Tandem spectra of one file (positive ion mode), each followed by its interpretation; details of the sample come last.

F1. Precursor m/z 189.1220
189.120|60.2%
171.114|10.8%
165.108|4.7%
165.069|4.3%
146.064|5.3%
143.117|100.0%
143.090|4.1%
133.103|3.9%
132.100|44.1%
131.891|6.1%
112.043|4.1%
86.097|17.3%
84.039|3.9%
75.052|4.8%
Losses from the precursor: CH2O2 to 143.117. Small ions: 86.097 C5H12N+. No formula scored well. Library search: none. RT = 0.9 min

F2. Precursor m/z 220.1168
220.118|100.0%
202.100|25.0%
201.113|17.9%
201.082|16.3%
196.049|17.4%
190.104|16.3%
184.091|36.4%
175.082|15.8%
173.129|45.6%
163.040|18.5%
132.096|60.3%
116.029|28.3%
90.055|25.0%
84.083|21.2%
Ion formula C9H18NO5+; adduct and structure open. A better scan would help confirm this. RT = 0.8 min

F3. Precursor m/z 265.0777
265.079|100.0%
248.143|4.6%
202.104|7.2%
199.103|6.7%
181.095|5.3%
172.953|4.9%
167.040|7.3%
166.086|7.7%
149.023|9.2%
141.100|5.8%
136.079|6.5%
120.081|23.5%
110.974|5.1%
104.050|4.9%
Best ion formula, uncertain: C10H14N2NaO5+. A better scan would help confirm this. RT = 0.7 min

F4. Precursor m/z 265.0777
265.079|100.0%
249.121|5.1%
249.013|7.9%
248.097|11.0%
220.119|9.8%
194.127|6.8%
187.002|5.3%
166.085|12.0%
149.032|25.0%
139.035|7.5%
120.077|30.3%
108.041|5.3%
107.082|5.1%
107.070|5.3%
Best ion formula, uncertain: C10H14N2NaO5+. A better scan would help confirm this. RT = 0.7 min

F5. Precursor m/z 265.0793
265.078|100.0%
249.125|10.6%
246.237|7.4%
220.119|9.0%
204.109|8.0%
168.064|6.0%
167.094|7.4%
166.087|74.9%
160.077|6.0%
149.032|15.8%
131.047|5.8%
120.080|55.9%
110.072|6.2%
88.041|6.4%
[M+Na]+ of C10H14N2O5, probably Thymidine, Cc1cn(C2CC(O)C(CO)O2)c(=O)[nH]c1=O. A better scan would help confirm this. (p = 0.73). RT = 0.7 min.
Chance of each structure for C10H14N2O5 [M+Na]+: Thymidine, Cc1cn(C2CC(O)C(CO)O2)c(=O)[nH]c1=O, p=0.73; other, p=0.27
Peaks: 120.080 C8H10N+; 131.047 C7H8NaO+; 149.032 C5H6N2NaO2+; 166.087 C9H12NO2+ (loss of CH2NNaO3); 168.064 C6H11NNaO3+ (loss of C4H3NO2); 265.078 precursor

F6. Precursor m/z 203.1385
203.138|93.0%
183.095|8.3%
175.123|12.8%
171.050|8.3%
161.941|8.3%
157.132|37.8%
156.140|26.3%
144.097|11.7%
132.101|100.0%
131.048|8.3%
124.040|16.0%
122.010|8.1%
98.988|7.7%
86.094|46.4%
Likely formula C9H18N2O3 ([M+H]+, ion C9H19N2O3+). RT = 0.8 min

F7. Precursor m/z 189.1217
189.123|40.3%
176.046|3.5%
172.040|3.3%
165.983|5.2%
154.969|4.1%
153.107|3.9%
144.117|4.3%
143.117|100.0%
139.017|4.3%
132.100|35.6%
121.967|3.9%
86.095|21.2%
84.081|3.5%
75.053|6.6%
Losses from the precursor: CH2O2 to 143.117. Small ions: 86.095 C5H12N+. No formula scored well. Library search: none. RT = 0.8 min

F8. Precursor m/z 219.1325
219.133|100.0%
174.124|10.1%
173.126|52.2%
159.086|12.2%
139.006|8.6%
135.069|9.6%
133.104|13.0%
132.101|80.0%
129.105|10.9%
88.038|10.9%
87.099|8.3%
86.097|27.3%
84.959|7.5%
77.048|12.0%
Ion formula C9H19N2O4+; adduct and structure open. A better scan would help confirm this. RT = 0.8 min

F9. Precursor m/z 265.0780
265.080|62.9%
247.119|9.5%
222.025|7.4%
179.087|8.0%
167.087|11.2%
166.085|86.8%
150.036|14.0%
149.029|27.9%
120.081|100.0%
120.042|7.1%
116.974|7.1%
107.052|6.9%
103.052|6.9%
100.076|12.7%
Tentatively Thymidine, Cc1cn(C2CC(O)C(CO)O2)c(=O)[nH]c1=O (C10H14N2O5, [M+Na]+). A better scan would help confirm this. (p = 0.67). RT = 0.7 min.
Chance of each structure for C10H14N2O5 [M+Na]+: Thymidine, Cc1cn(C2CC(O)C(CO)O2)c(=O)[nH]c1=O, p=0.67; other, p=0.33
Peaks: 100.076 C5H10NO+; 120.042 C5H7NNaO+; 120.081 C8H10N+; 166.085 C9H12NO2+ (loss of CH2NNaO3); 265.080 precursor

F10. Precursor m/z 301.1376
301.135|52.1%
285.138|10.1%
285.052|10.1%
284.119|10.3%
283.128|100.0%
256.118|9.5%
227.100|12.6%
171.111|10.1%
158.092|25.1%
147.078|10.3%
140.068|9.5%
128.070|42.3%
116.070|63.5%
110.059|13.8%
Candidate ion formulas, none certain: C13H21N2O6+, score 0.63. If right, neutral C13H20N2O6, [M+H]+. Under C13H21N2O6+: fragment formulas: 283.128 C13H19N2O5+, 256.118 C12H18NO5+, 128.070 C6H10NO2+, 116.070 C5H10NO2+. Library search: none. RT = 0.7 min

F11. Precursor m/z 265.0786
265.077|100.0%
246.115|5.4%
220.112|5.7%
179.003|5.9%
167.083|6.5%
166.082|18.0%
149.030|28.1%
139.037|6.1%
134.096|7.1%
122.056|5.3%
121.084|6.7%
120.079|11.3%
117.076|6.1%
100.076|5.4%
Ion formula C10H14N2NaO5+; adduct and structure open. A better scan would help confirm this. RT = 0.7 min

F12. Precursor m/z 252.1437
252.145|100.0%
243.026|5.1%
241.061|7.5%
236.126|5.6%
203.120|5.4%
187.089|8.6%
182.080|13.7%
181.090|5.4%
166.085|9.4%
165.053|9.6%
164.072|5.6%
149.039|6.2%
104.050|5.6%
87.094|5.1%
Small ions: 104.050 C7H6N+. No formula scored well. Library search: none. RT = 0.7 min

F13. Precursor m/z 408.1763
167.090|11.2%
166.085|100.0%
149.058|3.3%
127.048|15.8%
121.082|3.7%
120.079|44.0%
Likely formula C19H25N3O7 ([M+H]+, ion C19H26N3O7+). (p = 0.76). RT = 0.7 min.
Peaks: 120.079 C8H10N+; 166.085 C9H12NO2+

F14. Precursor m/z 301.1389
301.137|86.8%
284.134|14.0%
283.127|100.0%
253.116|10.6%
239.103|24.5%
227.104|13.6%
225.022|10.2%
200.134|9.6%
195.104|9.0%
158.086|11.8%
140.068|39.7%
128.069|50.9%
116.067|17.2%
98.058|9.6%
Losses from the precursor: H2O to 283.127. No formula scored well. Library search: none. RT = 0.7 min

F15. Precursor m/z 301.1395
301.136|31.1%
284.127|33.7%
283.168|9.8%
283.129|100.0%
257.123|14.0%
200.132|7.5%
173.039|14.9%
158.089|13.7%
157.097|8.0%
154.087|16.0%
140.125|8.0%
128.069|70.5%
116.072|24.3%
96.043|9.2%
Best ion formula, uncertain: C12H26ClO6+. The call may need more than this one scan. RT = 0.7 min

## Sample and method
Organism: Homo sapiens
MS platform: maXis
Preparation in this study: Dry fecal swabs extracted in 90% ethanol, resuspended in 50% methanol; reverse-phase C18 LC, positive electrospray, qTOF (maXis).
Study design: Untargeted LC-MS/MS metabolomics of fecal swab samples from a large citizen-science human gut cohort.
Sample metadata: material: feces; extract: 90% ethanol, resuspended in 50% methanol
Study: AmericanGut3K dataset
Keywords: Fecal
